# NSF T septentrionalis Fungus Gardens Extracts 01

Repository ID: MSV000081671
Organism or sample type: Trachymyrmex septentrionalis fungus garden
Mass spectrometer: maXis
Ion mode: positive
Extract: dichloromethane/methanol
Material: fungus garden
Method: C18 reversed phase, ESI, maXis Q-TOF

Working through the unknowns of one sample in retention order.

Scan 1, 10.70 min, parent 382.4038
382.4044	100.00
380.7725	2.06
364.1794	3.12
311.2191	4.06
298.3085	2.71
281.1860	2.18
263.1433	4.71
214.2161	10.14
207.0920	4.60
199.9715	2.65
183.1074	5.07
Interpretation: Best ion formula, uncertain: C25H52NO+.

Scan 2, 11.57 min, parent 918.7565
916.6721	6.58
915.6672	15.39
914.6759	16.10
903.5544	3.90
902.5388	4.97
901.5421	9.53
641.2864	3.75
591.2659	4.94
579.2842	4.53
578.2902	4.05
443.3717	3.81
353.3036	4.70
337.3064	3.99
313.2988	9.32
312.2993	17.38
311.2944	100.00 C20H39O2+
311.1082	5.69
310.2839	16.47
309.2775	76.71
293.1000	5.39 C13H18NaO6+
217.1029	26.34
213.1140	4.50
Interpretation: Best ion formula, uncertain: C57H101NNaO6+. Another ion of the same compound would help confirm this.

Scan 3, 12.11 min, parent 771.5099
771.5159	15.91 precursor
768.5244	15.91
767.5026	13.34
727.5126	11.19
631.5708	19.14
628.5271	18.60
611.4678	15.10 C39H63O5+
609.3569	16.98
599.5036	19.54 C39H67O4+
579.5397	28.71
578.5237	27.37
577.5169	58.35
573.4739	16.58
565.9263	17.79
527.1943	15.23
523.4775	12.26
488.4142	13.34
457.2294	15.64
317.7246	13.61
265.2764	12.40
195.0036	100.00 C3H9NaO6P+
184.0699	16.71
Interpretation: C40H77NaO10P+; most likely C40H77O10P as [M+Na]+. No structure assigned. This scan alone may not settle the call.

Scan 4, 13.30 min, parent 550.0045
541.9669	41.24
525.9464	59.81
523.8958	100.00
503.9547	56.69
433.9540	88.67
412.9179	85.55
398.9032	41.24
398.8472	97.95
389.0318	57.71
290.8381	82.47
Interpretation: Likely inorganic or metal-containing ion.
